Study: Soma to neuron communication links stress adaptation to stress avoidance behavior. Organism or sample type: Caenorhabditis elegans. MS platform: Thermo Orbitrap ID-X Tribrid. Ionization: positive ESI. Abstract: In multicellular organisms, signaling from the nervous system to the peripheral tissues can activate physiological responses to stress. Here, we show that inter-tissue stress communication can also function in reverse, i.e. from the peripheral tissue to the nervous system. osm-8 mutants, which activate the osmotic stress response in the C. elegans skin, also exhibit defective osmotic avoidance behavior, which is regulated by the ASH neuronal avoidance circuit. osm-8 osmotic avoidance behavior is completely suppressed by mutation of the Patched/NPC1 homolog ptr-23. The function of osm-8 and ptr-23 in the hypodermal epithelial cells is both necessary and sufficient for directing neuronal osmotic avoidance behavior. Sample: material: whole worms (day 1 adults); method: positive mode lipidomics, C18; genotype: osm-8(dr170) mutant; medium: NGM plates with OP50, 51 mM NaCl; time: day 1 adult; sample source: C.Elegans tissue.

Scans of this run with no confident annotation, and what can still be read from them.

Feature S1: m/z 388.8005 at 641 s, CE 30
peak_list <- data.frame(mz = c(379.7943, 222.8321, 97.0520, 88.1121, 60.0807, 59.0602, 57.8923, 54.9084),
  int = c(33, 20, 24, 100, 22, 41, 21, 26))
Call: Fragments with one fitting formula: 88.1121 C5H14N+, 60.0807 C3H10N+, 59.0602 C2H7N2+. Formula: undetermined. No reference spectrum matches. The spectrum may be mixed.

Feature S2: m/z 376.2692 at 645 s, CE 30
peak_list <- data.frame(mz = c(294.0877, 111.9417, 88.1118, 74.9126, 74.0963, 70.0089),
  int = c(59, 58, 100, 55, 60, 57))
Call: Ion formula C19H38NO6+; adduct and structure open. A better scan would help confirm this. Much of the strong signal is not assigned to this ion. The spectrum may be mixed.

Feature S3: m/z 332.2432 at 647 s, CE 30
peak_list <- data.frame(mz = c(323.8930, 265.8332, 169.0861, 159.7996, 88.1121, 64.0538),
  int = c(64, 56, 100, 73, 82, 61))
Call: Ion formula probably C17H34NO5+. A better scan would help confirm this. Much of the strong signal is not assigned to this ion. The spectrum may be mixed.

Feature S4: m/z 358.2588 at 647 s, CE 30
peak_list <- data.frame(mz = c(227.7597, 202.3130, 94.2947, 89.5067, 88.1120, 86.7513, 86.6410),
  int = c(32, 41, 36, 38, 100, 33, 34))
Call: Ion formula probably C19H36NO5+. Another ion of the same compound would help confirm this. Much of the strong signal is not assigned to this ion. The spectrum may be mixed.

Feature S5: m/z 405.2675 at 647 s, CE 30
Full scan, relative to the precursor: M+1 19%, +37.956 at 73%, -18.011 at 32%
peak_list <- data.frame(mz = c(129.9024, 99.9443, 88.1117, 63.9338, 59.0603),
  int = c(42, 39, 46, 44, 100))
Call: Ion formula probably C20H38NO7+. What was isolated is the M+1 isotope of that ion.

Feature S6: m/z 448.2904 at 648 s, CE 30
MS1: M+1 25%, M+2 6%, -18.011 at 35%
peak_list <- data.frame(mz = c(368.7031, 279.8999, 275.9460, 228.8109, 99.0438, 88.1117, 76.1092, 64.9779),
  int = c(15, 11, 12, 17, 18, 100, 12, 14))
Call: Fragments with one fitting formula: 99.0438 C5H7O2+, 88.1117 C5H14N+. Formula candidates: C22H42NO8+, score 0.48. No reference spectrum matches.

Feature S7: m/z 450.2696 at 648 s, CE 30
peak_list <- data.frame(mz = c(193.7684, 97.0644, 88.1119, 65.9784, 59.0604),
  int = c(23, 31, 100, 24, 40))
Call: Fragments with one fitting formula: 97.0644 C6H9O+, 88.1119 C5H14N+, 59.0604 C2H7N2+. Formula: undetermined. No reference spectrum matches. The spectrum may be mixed.

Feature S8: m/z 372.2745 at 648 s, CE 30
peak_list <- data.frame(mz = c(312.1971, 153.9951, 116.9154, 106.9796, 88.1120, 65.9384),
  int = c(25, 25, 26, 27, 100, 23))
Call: Ion formula probably C20H38NO5+. Much of the strong signal is not assigned to this ion. The spectrum may be mixed.

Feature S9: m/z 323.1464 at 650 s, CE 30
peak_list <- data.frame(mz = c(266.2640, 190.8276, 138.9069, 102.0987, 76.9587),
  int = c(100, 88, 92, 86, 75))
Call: Ion formula probably C15H24NaO6+. Another ion of the same compound would help confirm this. Much of the strong signal is not assigned to this ion. The spectrum may be mixed.

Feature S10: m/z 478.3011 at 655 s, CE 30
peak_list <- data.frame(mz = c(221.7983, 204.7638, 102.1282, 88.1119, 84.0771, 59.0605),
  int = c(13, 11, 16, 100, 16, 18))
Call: Fragments with one fitting formula: 88.1119 C5H14N+, 59.0605 C2H7N2+. Formula: undetermined. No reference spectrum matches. The spectrum may be mixed.

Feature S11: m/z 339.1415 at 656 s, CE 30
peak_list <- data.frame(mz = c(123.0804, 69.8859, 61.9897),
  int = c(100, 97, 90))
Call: Ion formula probably C15H24NaO7+. Another ion of the same compound would help confirm this. The spectrum may be mixed.

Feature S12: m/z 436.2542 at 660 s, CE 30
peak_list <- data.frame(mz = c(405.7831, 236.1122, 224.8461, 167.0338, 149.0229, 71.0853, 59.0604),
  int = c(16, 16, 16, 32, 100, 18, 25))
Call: Fragments with one fitting formula: 71.0853 C5H11+, 59.0604 C2H7N2+. Formula: undetermined. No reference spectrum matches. The spectrum may be mixed.

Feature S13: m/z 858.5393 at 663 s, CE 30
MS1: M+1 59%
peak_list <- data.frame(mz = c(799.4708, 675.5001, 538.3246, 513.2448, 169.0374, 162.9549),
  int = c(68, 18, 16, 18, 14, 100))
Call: Ion formula probably C47H82KNO8P+.
Fragment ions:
538.3246: C24H54KNO7P+
169.0374: C7H7NO4+•
162.9549: C2H5KO4P+

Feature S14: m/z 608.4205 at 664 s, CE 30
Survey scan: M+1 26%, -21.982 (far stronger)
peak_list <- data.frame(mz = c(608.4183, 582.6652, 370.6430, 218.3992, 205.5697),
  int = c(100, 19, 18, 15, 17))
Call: Ion formula probably C36H60NNaO3P+. Another ion of the same compound would help confirm this.

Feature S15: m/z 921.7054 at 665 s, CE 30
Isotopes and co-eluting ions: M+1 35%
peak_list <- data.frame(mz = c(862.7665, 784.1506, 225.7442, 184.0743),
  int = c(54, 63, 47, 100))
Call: Ion formula probably C53H98N2O8P+. Much of the strong signal is not assigned to this ion.

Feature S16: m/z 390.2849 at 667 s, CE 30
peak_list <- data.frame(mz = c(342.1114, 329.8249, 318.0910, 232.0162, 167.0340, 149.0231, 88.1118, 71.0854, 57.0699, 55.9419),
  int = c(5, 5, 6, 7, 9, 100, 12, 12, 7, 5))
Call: Fragments with one fitting formula: 88.1118 C5H14N+, 71.0854 C5H11+, 57.0699 C4H9+. Formula: undetermined. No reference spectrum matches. The spectrum may be mixed.

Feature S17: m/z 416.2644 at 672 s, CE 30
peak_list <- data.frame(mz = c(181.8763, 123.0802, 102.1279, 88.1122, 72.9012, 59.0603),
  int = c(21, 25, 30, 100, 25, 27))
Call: Fragments with one fitting formula: 123.0802 C8H11O+, 102.1279 C6H16N+, 88.1122 C5H14N+, 59.0603 C2H7N2+. Formula: undetermined. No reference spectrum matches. The spectrum may be mixed.

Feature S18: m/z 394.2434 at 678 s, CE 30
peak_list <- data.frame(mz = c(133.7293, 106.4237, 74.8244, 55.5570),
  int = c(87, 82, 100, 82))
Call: Ion formula probably C18H36NO8+. Another ion of the same compound would help confirm this. Much of the strong signal is not assigned to this ion. The spectrum may be mixed.

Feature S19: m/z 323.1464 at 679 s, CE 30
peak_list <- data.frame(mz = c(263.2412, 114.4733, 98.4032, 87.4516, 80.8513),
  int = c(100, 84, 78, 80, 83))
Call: Ion formula C15H24NaO6+; adduct and structure open. Another ion of the same compound would help confirm this. Much of the strong signal is not assigned to this ion. The spectrum may be mixed.

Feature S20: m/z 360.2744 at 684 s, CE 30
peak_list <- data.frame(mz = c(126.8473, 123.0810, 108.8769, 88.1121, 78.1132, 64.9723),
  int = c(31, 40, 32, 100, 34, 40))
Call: Ion formula probably C19H38NO5+. The spectrum may be mixed.
Fragment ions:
123.0810: C8H11O+
88.1121: C5H14N+

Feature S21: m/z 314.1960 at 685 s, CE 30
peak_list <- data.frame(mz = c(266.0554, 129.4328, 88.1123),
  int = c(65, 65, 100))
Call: Ion formula probably C16H28NO5+. May be an in-source fragment. Much of the strong signal is not assigned to this ion. The spectrum may be mixed.

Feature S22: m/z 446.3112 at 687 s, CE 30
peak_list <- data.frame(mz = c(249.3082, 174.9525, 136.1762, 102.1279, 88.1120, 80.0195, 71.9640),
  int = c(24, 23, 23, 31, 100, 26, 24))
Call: Fragments with one fitting formula: 102.1279 C6H16N+, 88.1120 C5H14N+. Formula candidates: C23H44NO7+, score 0.46. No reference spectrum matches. The spectrum may be mixed.

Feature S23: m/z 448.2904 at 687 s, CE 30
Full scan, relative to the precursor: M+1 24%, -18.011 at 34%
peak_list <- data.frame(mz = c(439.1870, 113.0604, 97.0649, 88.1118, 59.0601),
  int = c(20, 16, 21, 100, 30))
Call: Fragments with one fitting formula: 97.0649 C6H9O+, 88.1118 C5H14N+, 59.0601 C2H7N2+. Formula: undetermined. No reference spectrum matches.

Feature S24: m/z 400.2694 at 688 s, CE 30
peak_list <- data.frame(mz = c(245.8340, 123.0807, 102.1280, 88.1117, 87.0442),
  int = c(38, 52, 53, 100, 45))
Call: Ion formula probably C21H38NO6+. The spectrum may be mixed.
Fragment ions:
123.0807: C8H11O+
102.1280: C6H16N+
88.1117: C5H14N+
87.0442: C4H7O2+

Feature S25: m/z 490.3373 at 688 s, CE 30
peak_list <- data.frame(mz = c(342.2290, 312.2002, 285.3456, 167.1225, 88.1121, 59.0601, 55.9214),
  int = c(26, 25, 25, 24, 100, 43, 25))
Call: Fragments with one fitting formula: 88.1121 C5H14N+, 59.0601 C2H7N2+. Formula: undetermined. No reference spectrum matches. The spectrum may be mixed.
